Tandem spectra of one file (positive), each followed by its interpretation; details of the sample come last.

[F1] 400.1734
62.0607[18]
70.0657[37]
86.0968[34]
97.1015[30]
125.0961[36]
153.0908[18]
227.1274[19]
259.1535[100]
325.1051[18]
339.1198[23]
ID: Formula candidates: C15H31NO9P+ (score 0.77, explains 92%). If right, neutral C15H30NO9P, [M+H]+. Assuming C15H31NO9P+: fragments: 339.1198 C13H24O8P+, 325.1051 C12H22O8P+, 259.1535 C13H23O5+, 227.1274 C12H19O4+, 153.0908 C9H13O2+, 125.0961 C8H13O+, 97.1015 C7H13+, 86.0968 C5H12N+, 70.0657 C4H8N+, 62.0607 C2H8NO+. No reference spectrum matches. Retention time: 2.4 min.

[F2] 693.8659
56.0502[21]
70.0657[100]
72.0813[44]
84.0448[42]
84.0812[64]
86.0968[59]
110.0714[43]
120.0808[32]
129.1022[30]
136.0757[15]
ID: Small ions: 120.0808 C8H10N+, 110.0714 C5H8N3+, 86.0968 C5H12N+, 84.0812 C5H10N+, 84.0448 C4H6NO+, 72.0813 C4H10N+, 70.0657 C4H8N+, 56.0502 C3H6N+. Often a marker: 120.0808 (phenylalanine immonium), 110.0714 (histidine immonium), 86.0968 (leucine or isoleucine immonium); isomers are possible. No formula scored well. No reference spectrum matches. Retention time: 2.5 min.

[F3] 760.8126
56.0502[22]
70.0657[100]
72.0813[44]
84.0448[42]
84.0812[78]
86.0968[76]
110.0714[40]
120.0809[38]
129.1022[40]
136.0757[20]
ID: Small ions: 136.0757 C8H10NO+, 120.0809 C8H10N+, 110.0714 C5H8N3+, 86.0968 C5H12N+, 84.0812 C5H10N+, 84.0448 C4H6NO+, 72.0813 C4H10N+, 70.0657 C4H8N+, 56.0502 C3H6N+. Often a marker: 136.0757 (tyrosine immonium), 120.0809 (phenylalanine immonium), 110.0714 (histidine immonium); isomers are possible. No formula scored well. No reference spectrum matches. Retention time: 2.6 min.

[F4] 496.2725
105.0701[15] [C8H9+]
126.0219[98] [C2H8NO3S+]
157.1010[17] [C12H13+]
159.1167[18] [C12H15+]
199.1480[17] [C15H19+]
209.1322[23] [C16H17+]
227.1430[17] [C16H19O+]
319.2410[21]
337.2517[53]
462.2664[100]
ID: Best ion formula, uncertain: C26H42NO6S+. Retention time: 2.5 min.

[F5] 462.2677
81.0703[23] [C6H9+]
86.0968[24] [C5H12N+]
105.0702[25] [C8H9+]
119.0856[23] [C9H11+]
126.0220[100] [C2H8NO3S+]
159.1167[38] [C12H15+]
161.1325[30] [C12H17+]
184.0733[22] [C9H12O4+•]
337.2517[43]
462.2669[92] [precursor]
ID: Best ion formula, uncertain: C26H40NO4S+. Retention time: 2.5 min.

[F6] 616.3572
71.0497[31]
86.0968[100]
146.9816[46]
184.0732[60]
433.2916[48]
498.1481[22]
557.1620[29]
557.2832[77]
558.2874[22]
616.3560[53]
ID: Small ions: 86.0968 C5H12N+, 71.0497 C4H7O+. No formula scored well. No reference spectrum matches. Retention time: 3.0 min.

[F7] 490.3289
67.0548[32] [C5H7+]
81.0703[40] [C6H9+]
84.0811[22] [C5H10N+]
95.0859[33] [C7H11+]
98.9844[21] [H4O4P+]
184.0733[26] [C5H15NO4P+]
318.3148[50]
336.3250[70]
472.3177[45] [C25H47NO5P+ (H2O lost)]
490.3300[100] [precursor]
ID: Best ion formula, uncertain: C25H49NO6P+. Retention time: 3.0 min.

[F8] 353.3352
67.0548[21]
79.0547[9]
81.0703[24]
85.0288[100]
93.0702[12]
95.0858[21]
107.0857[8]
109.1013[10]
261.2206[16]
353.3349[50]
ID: Small ions: 109.1013 C8H13+, 107.0857 C8H11+, 95.0858 C7H11+, 93.0702 C7H9+, 85.0288 C4H5O2+, 81.0703 C6H9+, 79.0547 C6H7+, 67.0548 C5H7+. No formula scored well. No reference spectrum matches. Retention time: 3.1 min.

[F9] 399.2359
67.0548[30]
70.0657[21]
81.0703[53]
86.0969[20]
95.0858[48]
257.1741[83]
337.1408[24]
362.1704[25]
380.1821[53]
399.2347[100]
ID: Small ions: 95.0858 C7H11+, 86.0969 C5H12N+, 81.0703 C6H9+, 70.0657 C4H8N+, 67.0548 C5H7+. Often a marker: 86.0969 (leucine or isoleucine immonium), 70.0657 (proline immonium); isomers are possible. No formula scored well. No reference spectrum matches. Retention time: 2.4 min.

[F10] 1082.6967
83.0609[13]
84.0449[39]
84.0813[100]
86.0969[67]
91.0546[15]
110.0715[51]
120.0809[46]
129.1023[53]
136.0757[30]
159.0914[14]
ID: Small ions: 159.0914 C10H11N2+, 136.0757 C8H10NO+, 129.1023 C6H13N2O+, 120.0809 C8H10N+, 110.0715 C5H8N3+, 91.0546 C7H7+, 86.0969 C5H12N+, 84.0813 C5H10N+, 84.0449 C4H6NO+, 83.0609 C4H7N2+. Often a marker: 136.0757 (tyrosine immonium), 120.0809 (phenylalanine immonium), 110.0715 (histidine immonium); isomers are possible. No formula scored well. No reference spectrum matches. Retention time: 2.5 min.

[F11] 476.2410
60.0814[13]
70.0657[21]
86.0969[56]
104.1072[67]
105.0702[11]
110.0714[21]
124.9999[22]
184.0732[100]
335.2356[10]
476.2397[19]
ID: Small ions: 110.0714 C5H8N3+, 105.0702 C8H9+, 104.1072 C5H14NO+, 86.0969 C5H12N+, 70.0657 C4H8N+, 60.0814 C3H10N+. Often a marker: 110.0714 (histidine immonium), 104.1072 (choline), 70.0657 (proline immonium); isomers are possible. No formula scored well. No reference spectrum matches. Retention time: 2.5 min.

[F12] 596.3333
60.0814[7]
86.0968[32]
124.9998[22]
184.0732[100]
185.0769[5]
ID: Small ions: 86.0968 C5H12N+, 60.0814 C3H10N+. No formula scored well. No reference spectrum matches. Retention time: 2.9 min.

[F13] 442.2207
60.0814[16] [C3H10N+]
70.0657[14] [C4H8N+]
72.0813[10] [C4H10N+]
84.0812[6] [C5H10N+]
86.0968[64] [C5H12N+]
104.1072[97] [C5H14NO+]
120.0808[7] [C8H10N+]
124.9998[26] [C2H6O4P+]
184.0732[100] [C5H15NO4P+]
442.2180[33] [precursor]
ID: Ion C18H37NO9P+, likely [M+H]+ of C18H36NO9P; structure open. Class: Glycerophospholipids. Retention time: 2.4 min.

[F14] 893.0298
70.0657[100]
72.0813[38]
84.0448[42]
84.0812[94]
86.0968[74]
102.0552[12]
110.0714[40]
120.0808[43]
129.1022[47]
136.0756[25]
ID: Small ions: 120.0808 C8H10N+, 110.0714 C5H8N3+, 102.0552 C4H8NO2+, 86.0968 C5H12N+, 84.0812 C5H10N+, 84.0448 C4H6NO+, 72.0813 C4H10N+, 70.0657 C4H8N+. Often a marker: 120.0808 (phenylalanine immonium), 110.0714 (histidine immonium), 86.0968 (leucine or isoleucine immonium); isomers are possible. No formula scored well. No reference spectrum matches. Retention time: 2.6 min.

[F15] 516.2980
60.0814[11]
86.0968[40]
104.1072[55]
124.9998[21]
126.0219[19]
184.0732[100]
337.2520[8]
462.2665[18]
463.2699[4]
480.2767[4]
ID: Precursor loses 3 H2O to 462.2665. Small ions: 104.1072 C5H14NO+, 86.0968 C5H12N+, 60.0814 C3H10N+. Often a marker: 104.1072 (choline); isomers are possible. No formula scored well. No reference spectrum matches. Retention time: 2.8 min.

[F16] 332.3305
57.0706[14] [C4H9+]
58.0658[36] [C3H8N+]
60.0451[13]
71.0861[12] [C5H11+]
81.0704[11] [C6H9+]
88.0761[15]
91.0546[100] [C7H7+]
95.0859[11] [C7H11+]
240.2682[25] [C16H34N+ (C7H8 lost)]
332.3316[87] [precursor]
ID: Likely Benzyl-dimethyl-tetradecylammonium, CCCCCCCCCCCCCC[N+](C)(C)Cc1ccccc1 or a close isomer (C23H42N, [M]+). Class: Benzene and substituted derivatives. Retention time: 3.0 min.
Structure candidates for C23H42N [M]+, most likely first: Benzyl-dimethyl-tetradecylammonium, CCCCCCCCCCCCCC[N+](C)(C)Cc1ccccc1, p=84%; other, p=16%

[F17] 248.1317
55.0549[41] [C4H7+ (C7H15NO3S lost)]
67.0548[100] [C5H7+ (C6H15NO3S lost)]
69.0704[56] [C5H9+ (C6H13NO3S lost)]
81.0703[49] [C6H9+ (C5H13NO3S lost)]
91.0545[39] [C7H7+ (C4H15NO3S lost)]
109.1014[78] [C8H13+ (C3H9NO3S lost)]
122.0271[74] [C3H8NO2S+ (C8H14O lost)]
124.0867[56]
127.1119[42] [C8H15O+ (C3H7NO2S lost)]
159.0832[90] [C8H15OS+ (C3H7NO2 lost)]
ID: Ion C11H22NO3S+, likely [M+H]+ of C11H21NO3S; structure open. A better scan would help confirm this. Retention time: 2.4 min.
Structure candidates for C11H21NO3S [M+H]+, most likely first: CCCCCC(=O)CCSCC(N)C(=O)O (in silico), p=11%; other, p=89%

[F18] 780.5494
57.0706[9] [C4H9+]
67.0548[11] [C5H7+]
71.0735[10]
81.0703[11] [C6H9+]
86.0968[61] [C5H12N+]
95.0858[9] [C7H11+]
124.9999[24]
146.9816[33] [C2H5NaO4P+]
184.0732[100]
597.4850[10]
ID: Best ion formula, uncertain: C42H80NNaO8P+. Another ion of the same compound would help confirm this. Retention time: 3.3 min.

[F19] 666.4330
60.0814[6] [C3H10N+]
86.0968[30] [C5H12N+]
124.9998[20] [C2H6O4P+]
184.0731[100] [C5H15NO4P+]
185.0768[5]
ID: A weak lead: PC 25:1;O2, C33H64NO10P, [M+H]+. Retention time: 3.0 min.

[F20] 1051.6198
88.0397[55] [C3H6NO2+]
95.0858[12] [C7H11+]
98.9845[32] [H4O4P+]
106.0501[40] [C3H8NO3+]
155.0102[24] [C3H8O5P+]
341.3042[100]
342.3076[18]
421.2703[33] [C23H37N2O5+]
508.3027[30]
526.3132[22]
ID: Ion formula C48H97N2O18P2+; adduct and structure open. Class: Glycerophospholipids. Retention time: 3.2 min.

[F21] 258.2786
55.0549[10] [C4H7+]
57.0705[14] [C4H9+]
58.0658[16] [C3H8N+]
76.0762[14] [C3H10NO+ (C13H26 lost)]
81.0703[13] [C6H9+ (C10H27NO lost)]
83.0859[9] [C6H11+ (C10H25NO lost)]
95.0858[11] [C7H11+ (C9H25NO lost)]
180.1745[9]
226.1797[48]
258.2786[100] [precursor]
ID: Best ion formula, uncertain: C16H36NO+. Retention time: 2.8 min.

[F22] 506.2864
67.0548[31] [C5H7+]
71.0734[16]
81.0703[30] [C6H9+]
86.0968[81] [C5H12N+]
95.0858[23] [C7H11+]
104.1072[100] [C5H14NO+]
124.9998[33] [C2H6O4P+]
184.0730[47] [C5H15NO4P+]
365.2678[38] [C22H37O4+ (C2H8NO4P lost)]
504.3441[52]
ID: Best ion formula, uncertain: C24H45NO8P+. Retention time: 3.0 min.

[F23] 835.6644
60.0814[5] [C3H10N+]
71.0735[5]
86.0968[42] [C5H12N+]
124.9998[23]
146.9817[6] [C2H5NaO4P+]
184.0732[100]
185.0767[5]
651.5348[4]
ID: Best ion formula, uncertain: C47H93N2NaO6P+. Retention time: 3.5 min.

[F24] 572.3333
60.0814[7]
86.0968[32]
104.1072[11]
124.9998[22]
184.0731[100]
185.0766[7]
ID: Small ions: 104.1072 C5H14NO+, 86.0968 C5H12N+, 60.0814 C3H10N+. No formula scored well. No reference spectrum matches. Retention time: 2.9 min.

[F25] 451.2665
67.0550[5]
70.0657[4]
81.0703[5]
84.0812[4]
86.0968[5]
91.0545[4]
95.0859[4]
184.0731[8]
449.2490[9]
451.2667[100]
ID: Small ions: 95.0859 C7H11+, 91.0545 C7H7+, 86.0968 C5H12N+, 84.0812 C5H10N+, 81.0703 C6H9+, 70.0657 C4H8N+, 67.0550 C5H7+. Often a marker: 91.0545 (benzyl or tropylium), 84.0812 (lysine or pipecolate immonium), 70.0657 (proline immonium); isomers are possible. No formula scored well. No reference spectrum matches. Retention time: 2.7 min.

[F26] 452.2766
55.0550[13] [C4H7+]
62.0607[29] [C2H8NO+]
67.0548[11] [C5H7+]
69.0704[19] [C5H9+]
81.0703[14] [C6H9+]
83.0860[11] [C6H11+]
95.0858[12] [C7H11+]
104.1072[15] [C5H14NO+]
311.2573[100]
312.2607[19]
ID: Ion formula C21H43NO7P+; adduct and structure open. Class: Glycerophospholipids. Retention time: 2.8 min.

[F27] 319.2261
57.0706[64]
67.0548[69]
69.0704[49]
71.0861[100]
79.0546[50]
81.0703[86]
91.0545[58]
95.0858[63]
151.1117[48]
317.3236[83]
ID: Small ions: 95.0858 C7H11+, 91.0545 C7H7+, 81.0703 C6H9+, 79.0546 C6H7+, 71.0861 C5H11+, 69.0704 C5H9+, 67.0548 C5H7+, 57.0706 C4H9+. Often a marker: 91.0545 (benzyl or tropylium); isomers are possible. No formula scored well. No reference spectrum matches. Retention time: 3.0 min.

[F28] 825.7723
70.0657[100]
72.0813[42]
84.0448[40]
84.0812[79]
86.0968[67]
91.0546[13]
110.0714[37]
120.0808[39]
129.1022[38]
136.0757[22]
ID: Small ions: 120.0808 C8H10N+, 110.0714 C5H8N3+, 91.0546 C7H7+, 86.0968 C5H12N+, 84.0812 C5H10N+, 84.0448 C4H6NO+, 72.0813 C4H10N+, 70.0657 C4H8N+. Often a marker: 120.0808 (phenylalanine immonium), 110.0714 (histidine immonium), 86.0968 (leucine or isoleucine immonium); isomers are possible. No formula scored well. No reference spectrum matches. Retention time: 2.6 min.

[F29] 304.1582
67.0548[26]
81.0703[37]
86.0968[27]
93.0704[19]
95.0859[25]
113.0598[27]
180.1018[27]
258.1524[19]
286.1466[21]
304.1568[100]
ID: Formula candidates: C14H26NO4S+ (score 0.74, explains 95%). If right, neutral C14H25NO4S, [M+H]+. Assuming C14H26NO4S+: peaks explained: 286.1466 C14H24NO3S+, 258.1524 C13H24NO2S+, 180.1018 C10H14NO2+, 113.0598 C6H9O2+, 95.0859 C7H11+, 93.0704 C7H9+, 86.0968 C5H12N+, 81.0703 C6H9+, 67.0548 C5H7+. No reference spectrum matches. Retention time: 2.4 min.

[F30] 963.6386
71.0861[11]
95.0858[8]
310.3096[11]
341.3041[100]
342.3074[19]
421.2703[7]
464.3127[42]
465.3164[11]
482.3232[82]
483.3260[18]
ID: Ion formula C46H97N2O14P2+; adduct and structure open. Retention time: 3.0 min.

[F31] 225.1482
55.0549[13] [C4H7+ (C9H14O3 lost)]
57.0706[13] [C4H9+ (C9H12O3 lost)]
67.0548[13] [C5H7+ (C8H14O3 lost)]
69.0704[12] [C5H9+ (C8H12O3 lost)]
81.0703[20] [C6H9+ (C7H12O3 lost)]
83.0859[12] [C6H11+ (C7H10O3 lost)]
95.0858[15] [C7H11+ (C6H10O3 lost)]
155.9745[14]
200.9722[14]
225.1477[100] [precursor]
ID: Best ion formula, uncertain: C13H21O3+. Retention time: 2.8 min.

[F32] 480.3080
55.0549[14] [C4H7+]
62.0607[24] [C2H8NO+]
69.0704[21] [C5H9+]
81.0703[13] [C6H9+]
83.0859[13] [C6H11+]
86.0968[13] [C5H12N+]
95.0858[12] [C7H11+]
104.1072[26] [C5H14NO+]
339.2885[100]
340.2919[23]
ID: Ion formula C23H47NO7P+; adduct and structure open. Class: Glycerophospholipids. Retention time: 2.9 min.

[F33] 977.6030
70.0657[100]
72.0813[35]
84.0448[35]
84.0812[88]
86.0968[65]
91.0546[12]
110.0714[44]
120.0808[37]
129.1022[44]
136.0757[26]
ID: Small ions: 120.0808 C8H10N+, 110.0714 C5H8N3+, 91.0546 C7H7+, 86.0968 C5H12N+, 84.0812 C5H10N+, 84.0448 C4H6NO+, 72.0813 C4H10N+, 70.0657 C4H8N+. Often a marker: 120.0808 (phenylalanine immonium), 110.0714 (histidine immonium), 86.0968 (leucine or isoleucine immonium); isomers are possible. No formula scored well. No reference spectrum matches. Retention time: 2.5 min.

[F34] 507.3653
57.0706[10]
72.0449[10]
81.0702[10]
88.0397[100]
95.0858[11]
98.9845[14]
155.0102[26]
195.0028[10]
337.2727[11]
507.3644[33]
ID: Ion formula C28H52NaO6+; adduct and structure open. A better scan would help confirm this. Retention time: 3.5 min.

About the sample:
Sample origin: Mus musculus
MS platform: Q Exactive Plus
Preparation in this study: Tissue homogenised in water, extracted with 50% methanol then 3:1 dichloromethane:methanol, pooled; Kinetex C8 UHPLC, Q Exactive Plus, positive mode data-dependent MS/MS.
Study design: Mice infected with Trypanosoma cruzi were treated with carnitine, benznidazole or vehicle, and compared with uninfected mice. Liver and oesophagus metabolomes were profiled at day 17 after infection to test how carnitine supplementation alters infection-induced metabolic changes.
This injection: material: oesophagus; strain: C3H/HeJ; method: C8 column, positive mode, Q Exactive Plus; treatment: infected, benznidazole; health: acute Chagas disease; time: 17 days after infection
Data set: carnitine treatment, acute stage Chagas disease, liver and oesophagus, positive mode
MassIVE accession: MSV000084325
